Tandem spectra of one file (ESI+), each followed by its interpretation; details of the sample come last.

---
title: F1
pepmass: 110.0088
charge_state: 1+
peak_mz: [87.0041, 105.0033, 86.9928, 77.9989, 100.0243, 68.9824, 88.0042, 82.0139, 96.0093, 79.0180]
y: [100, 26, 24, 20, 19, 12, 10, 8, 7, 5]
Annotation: Reads as magnesium adduct ion (MgC3H4NO2+). Estimated probability 0.94. Retention 0.6 min.

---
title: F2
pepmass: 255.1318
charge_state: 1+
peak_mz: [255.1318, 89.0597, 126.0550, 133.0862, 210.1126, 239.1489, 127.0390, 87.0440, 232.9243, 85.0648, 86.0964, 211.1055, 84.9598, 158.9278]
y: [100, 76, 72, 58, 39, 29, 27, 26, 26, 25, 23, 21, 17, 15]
ion: ["C10H20N2NaO4+ (precursor)", "C4H9O2+ (loss of C6H11N2NaO2)", "C6H8NO2+ (loss of C4H12NNaO2)", "C6H13O3+ (loss of C4H7N2NaO)", null, null, "C6H7O3+ (loss of C4H13N2NaO)", "C4H7O2+ (loss of C6H13N2NaO2)", null, "C5H9O+ (loss of C5H11N2NaO3)", "C5H12N+ (loss of C5H8NNaO4)", "C8H16N2NaO3+ (loss of C2H4O)", null, null]
Annotation: Ion formula probably C10H20N2NaO4+. A better scan would help confirm this. Estimated probability 0.74. Retention 0.7 min.

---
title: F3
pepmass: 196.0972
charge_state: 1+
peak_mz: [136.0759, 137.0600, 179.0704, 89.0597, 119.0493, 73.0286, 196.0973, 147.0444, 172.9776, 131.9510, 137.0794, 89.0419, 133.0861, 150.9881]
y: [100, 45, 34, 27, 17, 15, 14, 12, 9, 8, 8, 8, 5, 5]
ion: ["C8H10NO+ tyrosine immonium", "C8H9O2+ (loss of C2H5NO)", "C10H11O3+ (loss of NH3)", "C4H9O2+ (loss of C6H5NO)", "C8H7O+ (loss of C2H7NO2)", "C3H5O2+ (loss of C7H9NO)", "C10H14NO3+ (precursor)", "C9H7O2+ (loss of CH7NO)", null, null, null, null, null, null]
Annotation: Likely Tyrosine methyl ester, COC(=O)C(N)Cc1ccc(O)cc1 (C10H13NO3, [M+H]+). Estimated probability 0.73. Retention 0.7 min.
Chance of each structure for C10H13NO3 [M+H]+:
- Tyrosine methyl ester, COC(=O)C(N)Cc1ccc(O)cc1, p=0.73
- none of these, p=0.27

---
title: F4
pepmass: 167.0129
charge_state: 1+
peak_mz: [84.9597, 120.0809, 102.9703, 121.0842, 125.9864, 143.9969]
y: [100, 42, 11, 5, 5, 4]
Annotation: Reads as calcium adduct ion (CaC5H7N2O2+). Estimated probability 0.86. Retention 0.7 min.

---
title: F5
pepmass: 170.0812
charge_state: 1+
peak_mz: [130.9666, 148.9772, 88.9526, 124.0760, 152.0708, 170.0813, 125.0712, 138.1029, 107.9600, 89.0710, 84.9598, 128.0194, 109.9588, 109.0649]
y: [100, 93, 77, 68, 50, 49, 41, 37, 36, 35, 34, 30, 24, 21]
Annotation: Ion formula probably C8H12NO3+. Much of the strong signal is not assigned to this ion. Retention 0.7 min.

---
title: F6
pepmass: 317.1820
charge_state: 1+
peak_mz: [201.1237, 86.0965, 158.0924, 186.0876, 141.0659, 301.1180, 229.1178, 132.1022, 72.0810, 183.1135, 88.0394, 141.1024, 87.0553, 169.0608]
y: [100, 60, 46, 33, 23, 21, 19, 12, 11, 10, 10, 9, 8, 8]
ion: ["C9H17N2O3+ (loss of C4H8N2O2)", "C5H12N+", "C6H12N3O2+ (loss of C7H13NO3)", "C7H12N3O3+ (loss of C6H13NO2)", "C6H9N2O2+ (loss of C7H16N2O3)", null, "C10H17N2O4+ (loss of C3H8N2O)", "C6H14NO2+ (loss of C7H11N3O3)", "C4H10N+", "C9H15N2O2+ (loss of C4H10N2O3)", "C3H6NO2+", "C7H13N2O+ (loss of C6H12N2O4)", "C3H7N2O+", "C7H9N2O3+ (loss of C6H16N2O2)"]
Annotation: C13H25N4O5+; most likely C13H24N4O5 as [M+H]+. No structure assigned. Estimated probability 0.89. Retention 0.7 min.

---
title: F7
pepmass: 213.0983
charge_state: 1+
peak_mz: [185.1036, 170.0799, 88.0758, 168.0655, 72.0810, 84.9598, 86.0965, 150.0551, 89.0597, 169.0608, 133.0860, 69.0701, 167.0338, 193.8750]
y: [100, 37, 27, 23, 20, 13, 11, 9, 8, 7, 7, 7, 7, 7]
ion: ["C7H13N4O2+ (loss of CO)", "C6H10N4O2+•", "C4H10NO+ (loss of C4H3N3O2)", null, "C4H10N+ (loss of C4H3N3O3)", null, "C5H12N+ (loss of C3HN3O3)", null, "C4H9O2+ (loss of C4H4N4O)", "C7H9N2O3+ (loss of CH4N2)", null, "C5H9+ (loss of C3H4N4O3)", null, null]
Annotation: Ion formula probably C8H13N4O3+. Estimated probability 0.55. Retention 0.7 min.

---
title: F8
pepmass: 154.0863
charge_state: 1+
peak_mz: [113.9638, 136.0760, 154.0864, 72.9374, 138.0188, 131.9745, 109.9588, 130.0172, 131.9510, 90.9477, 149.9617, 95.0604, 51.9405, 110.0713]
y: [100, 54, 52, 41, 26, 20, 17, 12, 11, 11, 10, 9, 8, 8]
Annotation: Ion formula C8H12NO2+; adduct and structure open. A better scan would help confirm this. Retention 0.7 min.

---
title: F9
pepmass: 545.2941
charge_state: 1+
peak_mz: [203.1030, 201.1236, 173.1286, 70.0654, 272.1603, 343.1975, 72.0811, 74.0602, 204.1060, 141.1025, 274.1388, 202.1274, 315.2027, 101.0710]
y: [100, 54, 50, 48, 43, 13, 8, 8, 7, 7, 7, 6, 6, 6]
ion: ["C8H15N2O4+", "C9H17N2O3+", "C8H17N2O2+", "C4H8N+", "C12H22N3O4+", null, "C4H10N+", "C3H8NO+", null, "C7H13N2O+", null, null, "C14H27N4O4+", "C4H9N2O+"]
Annotation: C23H41N6O9+; most likely C23H40N6O9 as [M+H]+. No structure assigned. Estimated probability 0.87. Retention 0.7 min.
Chance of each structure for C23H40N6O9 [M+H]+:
- CC(NC(=O)C(NC(=O)C(N)C(C)O)C(C)C)C(=O)NC(C)C(=O)N1CCCC1C(=O)NC(CO)C(=O)O, p=0.46
- none of these, p=0.54

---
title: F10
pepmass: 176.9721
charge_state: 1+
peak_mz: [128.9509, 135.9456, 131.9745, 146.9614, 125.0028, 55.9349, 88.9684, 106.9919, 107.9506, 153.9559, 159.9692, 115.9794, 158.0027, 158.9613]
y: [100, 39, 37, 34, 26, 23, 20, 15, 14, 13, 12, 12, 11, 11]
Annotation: Likely inorganic or metal-containing ion. Estimated probability 0.80. Retention 0.8 min.

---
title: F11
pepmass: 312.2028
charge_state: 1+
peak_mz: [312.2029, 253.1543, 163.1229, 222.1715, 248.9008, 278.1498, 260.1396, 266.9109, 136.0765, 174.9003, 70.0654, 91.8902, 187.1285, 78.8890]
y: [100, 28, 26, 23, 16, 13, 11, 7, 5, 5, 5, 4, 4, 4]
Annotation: Formula candidates: C14H26N5O3+, score 0.13. Fragments with one fitting formula: 163.1229 C10H15N2+, 70.0654 C4H8N+. Possible markers: 70.0654 (proline immonium). Retention 0.8 min.

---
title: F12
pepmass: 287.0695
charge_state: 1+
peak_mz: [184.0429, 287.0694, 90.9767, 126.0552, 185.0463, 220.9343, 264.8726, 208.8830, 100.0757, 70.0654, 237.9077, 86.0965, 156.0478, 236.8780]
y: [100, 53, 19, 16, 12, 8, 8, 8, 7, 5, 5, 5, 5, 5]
ion: ["C8H10NO2S+ (loss of C3H5NO3)", "C11H15N2O5S+ (precursor)", null, "C6H8NO2+ (loss of C5H7NO3S)", null, null, null, null, "C5H10NO+ (loss of C6H5NO4S)", "C4H8N+", null, "C5H12N+", "C7H10NOS+ (loss of C4H5NO4)", null]
Annotation: C11H15N2O5S+; most likely C11H14N2O5S as [M+H]+. No structure assigned. A better scan would help confirm this. Estimated probability 0.75. Retention 0.8 min.

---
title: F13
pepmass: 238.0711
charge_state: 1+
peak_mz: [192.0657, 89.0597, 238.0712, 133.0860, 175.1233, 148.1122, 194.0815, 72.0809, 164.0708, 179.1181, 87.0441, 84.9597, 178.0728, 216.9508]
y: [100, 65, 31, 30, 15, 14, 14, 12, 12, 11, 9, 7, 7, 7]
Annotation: C11H12NO5+; most likely C11H11NO5 as [M+H]+. No structure assigned. Retention 0.8 min.

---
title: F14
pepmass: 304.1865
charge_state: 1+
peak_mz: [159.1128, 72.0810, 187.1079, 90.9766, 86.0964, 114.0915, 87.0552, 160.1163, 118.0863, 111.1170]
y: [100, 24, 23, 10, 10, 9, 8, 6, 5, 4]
ion: ["C7H15N2O2+ (loss of C6H11NO3)", "C4H10N+", "C8H15N2O3+ (loss of C5H11NO2)", null, "C5H12N+", "C6H12NO+ (loss of C7H14N2O4)", "C3H7N2O+", null, "C5H12NO2+ (loss of C8H14N2O3)", "C8H15+ (loss of C5H11N3O5)"]
Annotation: [M+H]+ of C13H25N3O5; a weak lead is Ser-Val-Val, CC(C)C(NC(=O)C(NC(=O)C(N)CO)C(C)C)C(=O)O or something close to it. Estimated probability 0.65. Retention 0.9 min.
Chance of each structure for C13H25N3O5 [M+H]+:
- Ser-Val-Val, CC(C)C(NC(=O)C(NC(=O)C(N)CO)C(C)C)C(=O)O, p=0.65
- none of these, p=0.35

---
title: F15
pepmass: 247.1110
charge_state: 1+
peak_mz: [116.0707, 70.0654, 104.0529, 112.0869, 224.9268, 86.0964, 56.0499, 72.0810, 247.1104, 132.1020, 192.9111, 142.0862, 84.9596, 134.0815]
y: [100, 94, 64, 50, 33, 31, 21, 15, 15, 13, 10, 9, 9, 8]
ion: ["C5H10NO2+ (loss of C5H9NOS)", "C4H8N+ (loss of C6H11NO3S)", "C4H10NS+ (loss of C6H9NO3)", null, null, "C5H12N+ (loss of C5H7NO3S)", "C3H6N+ (loss of C7H13NO3S)", "C4H10N+ (loss of C6H9NO3S)", "C10H19N2O3S+ (precursor)", "C6H14NO2+ (loss of C4H5NOS)", null, "C7H12NO2+ (loss of C3H7NOS)", null, "C5H12NO3+ (loss of C5H7NS)"]
Annotation: Likely Methionylproline, CSCCC(N)C(=O)N1CCCC1C(=O)O or a close isomer (C10H18N2O3S, [M+H]+). Likely class: Carboxylic acids and derivatives. Estimated probability 0.73. Retention 0.9 min.
Chance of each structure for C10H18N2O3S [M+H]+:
- Methionylproline, CSCCC(N)C(=O)N1CCCC1C(=O)O, p=0.73
- none of these, p=0.27

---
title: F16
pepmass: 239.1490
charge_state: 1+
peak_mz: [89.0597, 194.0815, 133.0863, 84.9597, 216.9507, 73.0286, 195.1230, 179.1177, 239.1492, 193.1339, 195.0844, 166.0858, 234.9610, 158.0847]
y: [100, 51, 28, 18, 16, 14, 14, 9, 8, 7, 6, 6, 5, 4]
ion: ["C4H9O2+ (loss of C6H14O4)", null, "C6H13O3+ (loss of C4H10O3)", null, null, "C3H5O2+ (loss of C7H18O4)", "C8H19O5+ (loss of C2H4O)", null, "C10H23O6+ (precursor)", null, null, null, null, null]
Annotation: Likely pentaethylene glycol, OCCOCCOCCOCCOCCO or a close isomer (C10H22O6, [M+H]+). Estimated probability 0.71. Retention 0.9 min.
Chance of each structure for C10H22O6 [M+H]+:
- pentaethylene glycol, OCCOCCOCCOCCOCCO, p=0.44
- none of these, p=0.56

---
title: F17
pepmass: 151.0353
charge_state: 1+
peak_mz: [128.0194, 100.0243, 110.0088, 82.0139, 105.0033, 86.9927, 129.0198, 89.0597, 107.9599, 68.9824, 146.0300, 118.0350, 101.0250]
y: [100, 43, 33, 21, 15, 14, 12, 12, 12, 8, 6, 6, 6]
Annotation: Reads as magnesium adduct ion (MgC5H7N2O2+). Estimated probability 0.79. Retention 0.9 min.

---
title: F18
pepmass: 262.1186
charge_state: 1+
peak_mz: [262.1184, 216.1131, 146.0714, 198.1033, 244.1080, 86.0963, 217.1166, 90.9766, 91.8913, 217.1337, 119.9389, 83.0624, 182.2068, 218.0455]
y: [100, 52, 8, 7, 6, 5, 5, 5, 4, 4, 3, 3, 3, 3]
ion: ["C13H16N3O3+ (precursor)", "C12H14N3O+ (loss of CH2O2)", "C8H8N3+ (loss of C5H8O3)", "C12H12N3+ (loss of CH2O2 + H2O)", "C13H14N3O2+ (loss of H2O)", "C5H12N+ (loss of C8H4N2O3)", null, null, null, null, null, null, null, null]
Annotation: C13H16N3O3+; most likely C13H15N3O3 as [M+H]+. No structure assigned. Estimated probability 0.87. Retention 0.9 min.

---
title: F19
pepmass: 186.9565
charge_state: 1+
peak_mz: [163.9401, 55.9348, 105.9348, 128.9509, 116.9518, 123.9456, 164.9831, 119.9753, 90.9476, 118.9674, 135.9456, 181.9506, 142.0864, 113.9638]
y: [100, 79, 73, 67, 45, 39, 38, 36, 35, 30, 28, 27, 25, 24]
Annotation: Likely inorganic or metal-containing ion. Estimated probability 0.80. Retention 0.9 min.

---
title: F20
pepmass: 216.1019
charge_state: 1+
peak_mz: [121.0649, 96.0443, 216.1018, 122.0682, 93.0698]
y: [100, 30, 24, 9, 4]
ion: ["C8H9O+ (loss of C5H5NO)", "C5H6NO+ (loss of C8H8O)", "C13H14NO2+ (precursor)", null, "C7H9+ (loss of C6H5NO2)"]
Annotation: C13H14NO2+; most likely C13H13NO2 as [M+H]+. No structure assigned. Estimated probability 0.79. Retention 0.9 min.

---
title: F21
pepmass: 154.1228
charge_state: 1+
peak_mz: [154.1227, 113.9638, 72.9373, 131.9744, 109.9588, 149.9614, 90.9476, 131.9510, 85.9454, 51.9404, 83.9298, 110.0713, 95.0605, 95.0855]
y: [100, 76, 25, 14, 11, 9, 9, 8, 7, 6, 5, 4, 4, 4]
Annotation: Likely inorganic or metal-containing ion. Estimated probability 0.80. Retention 0.9 min.

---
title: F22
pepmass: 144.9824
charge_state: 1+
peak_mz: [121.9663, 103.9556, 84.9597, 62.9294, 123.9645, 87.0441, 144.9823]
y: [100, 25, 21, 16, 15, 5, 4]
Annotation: Likely inorganic or metal-containing ion. Estimated probability 0.80. Retention 0.9 min.

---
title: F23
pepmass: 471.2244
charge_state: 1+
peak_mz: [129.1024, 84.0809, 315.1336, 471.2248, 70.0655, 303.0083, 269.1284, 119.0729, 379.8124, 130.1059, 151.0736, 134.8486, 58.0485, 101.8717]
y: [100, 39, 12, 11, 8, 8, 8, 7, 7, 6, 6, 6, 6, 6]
ion: ["C6H13N2O+", "C5H10N+", "C17H19N2O4+ (loss of C7H12N2O2)", "C24H31N4O6+ (precursor)", "C4H8N+", null, "C16H17N2O2+", null, null, null, null, null, null, null]
Annotation: C24H31N4O6+; most likely C24H30N4O6 as [M+H]+. No structure assigned. Likely class: Carboxylic acids and derivatives. Estimated probability 0.82. Retention 0.9 min.

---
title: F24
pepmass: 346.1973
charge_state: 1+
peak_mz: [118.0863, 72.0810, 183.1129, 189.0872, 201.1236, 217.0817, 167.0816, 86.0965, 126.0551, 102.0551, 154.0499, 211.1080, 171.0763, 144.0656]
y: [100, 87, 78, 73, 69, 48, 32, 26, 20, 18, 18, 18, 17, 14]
ion: ["C5H12NO2+", "C4H10N+", "C9H15N2O2+ (loss of C6H13NO4)", "C7H13N2O4+ (loss of C8H15NO2)", "C9H17N2O3+ (loss of C6H11NO3)", "C8H13N2O5+ (loss of C7H15NO)", "C8H11N2O2+ (loss of C7H17NO4)", "C5H12N+", "C6H8NO2+", "C4H8NO2+", "C7H8NO3+ (loss of C8H20N2O3)", "C10H15N2O3+ (loss of C5H13NO3)", "C7H11N2O3+ (loss of C8H17NO3)", "C6H10NO3+"]
Annotation: [M+H]+ of C15H27N3O6; a weak lead is Glu-Val-Val, CC(C)C(NC(=O)C(NC(=O)C(N)CCC(=O)O)C(C)C)C(=O)O or something close to it. Estimated probability 0.59. Retention 0.9 min.
Chance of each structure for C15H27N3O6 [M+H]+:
- Glu-Val-Val, CC(C)C(NC(=O)C(NC(=O)C(N)CCC(=O)O)C(C)C)C(=O)O, p=0.59
- none of these, p=0.41

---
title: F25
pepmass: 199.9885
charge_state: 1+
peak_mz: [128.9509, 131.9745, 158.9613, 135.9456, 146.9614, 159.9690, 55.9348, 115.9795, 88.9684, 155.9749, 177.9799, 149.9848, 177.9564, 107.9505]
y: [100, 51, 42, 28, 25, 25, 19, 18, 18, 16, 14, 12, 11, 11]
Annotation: Likely inorganic or metal-containing ion. Estimated probability 0.80. Retention 0.9 min.

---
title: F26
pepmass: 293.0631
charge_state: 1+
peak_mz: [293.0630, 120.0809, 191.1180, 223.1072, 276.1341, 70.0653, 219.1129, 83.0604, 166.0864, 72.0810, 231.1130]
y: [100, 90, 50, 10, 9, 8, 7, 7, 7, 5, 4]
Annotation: Fragments with one fitting formula: 83.0604 C4H7N2+, 72.0810 C4H10N+, 70.0653 C4H8N+. Retention 1.0 min.

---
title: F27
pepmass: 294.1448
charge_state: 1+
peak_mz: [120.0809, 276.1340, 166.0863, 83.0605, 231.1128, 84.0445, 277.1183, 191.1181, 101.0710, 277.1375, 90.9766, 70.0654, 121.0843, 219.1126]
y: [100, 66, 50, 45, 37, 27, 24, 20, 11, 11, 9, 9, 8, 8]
ion: ["C8H10N+ (loss of C6H10N2O4)", "C14H18N3O3+ (loss of H2O)", "C9H12NO2+ (loss of C5H8N2O2)", "C4H7N2+", "C13H15N2O2+ (loss of CH5NO2)", "C4H6NO+", "C14H17N2O4+ (loss of NH3)", "C11H15N2O+ (loss of C3H5NO3)", "C4H9N2O+ (loss of C10H11NO3)", null, null, "C4H8N+", null, "C12H15N2O2+ (loss of C2H5NO2)"]
Annotation: [M+H]+ of C14H19N3O4; a weak lead is Gln-Phe, NC(=O)CCC(N)C(=O)NC(Cc1ccccc1)C(=O)O or something close to it. Estimated probability 0.67. Retention 1.0 min.
Chance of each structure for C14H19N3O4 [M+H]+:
- Gln-Phe, NC(=O)CCC(N)C(=O)NC(Cc1ccccc1)C(=O)O, p=0.67
- none of these, p=0.33

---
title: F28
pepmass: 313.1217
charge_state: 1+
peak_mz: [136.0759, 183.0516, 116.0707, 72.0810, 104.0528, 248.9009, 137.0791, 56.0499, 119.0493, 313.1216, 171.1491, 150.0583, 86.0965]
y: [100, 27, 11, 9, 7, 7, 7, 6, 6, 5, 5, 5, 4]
ion: ["C8H10NO+ (loss of C6H11NO3S)", null, "C5H10NO2+ (loss of C9H11NO2S)", "C4H10N+", "C4H10NS+", null, null, "C3H6N+", "C8H7O+ (loss of C6H14N2O3S)", "C14H21N2O4S+ (precursor)", null, "C5H12NO2S+ (loss of C9H9NO2)", "C5H12N+"]
Annotation: [M+H]+ of C14H20N2O4S; a weak lead is Tyr-Met, CSCCC(NC(=O)C(N)Cc1ccc(O)cc1)C(=O)O or something close to it. A better scan would help confirm this. Estimated probability 0.66. Retention 1.0 min.
Chance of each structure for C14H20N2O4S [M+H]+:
- Tyr-Met, CSCCC(NC(=O)C(N)Cc1ccc(O)cc1)C(=O)O, p=0.66
- Methionyl-tyrosine, CSCCC(N)C(=O)NC(Cc1ccc(O)cc1)C(=O)O, p=0.04
- none of these, p=0.30

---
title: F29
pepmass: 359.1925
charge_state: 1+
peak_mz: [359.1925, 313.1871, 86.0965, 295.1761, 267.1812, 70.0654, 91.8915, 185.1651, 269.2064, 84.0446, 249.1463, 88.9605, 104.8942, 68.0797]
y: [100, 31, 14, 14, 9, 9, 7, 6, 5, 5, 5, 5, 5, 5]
ion: ["C15H27N4O6+ (precursor)", "C14H25N4O4+ (loss of CH2O2)", "C5H12N+", "C14H23N4O3+ (loss of CH2O2 + H2O)", null, "C4H8N+", null, "C10H21N2O+ (loss of C5H6N2O5)", null, "C4H6NO+", null, null, null, null]
Annotation: Ion formula probably C15H27N4O6+. This ion alone may not settle the call. Estimated probability 0.80. Retention 1.0 min.

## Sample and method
Source: Homo sapiens
Instrument: Q Exactive
Preparation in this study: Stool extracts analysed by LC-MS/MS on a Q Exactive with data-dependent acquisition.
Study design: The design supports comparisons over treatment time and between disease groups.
Run details: time: week 14; material: feces; clinical group: ulcerative colitis
Data set: Untargeted Metabolomics Samples UCSD
Keywords: untargeted metabolomics, LCMS
Repository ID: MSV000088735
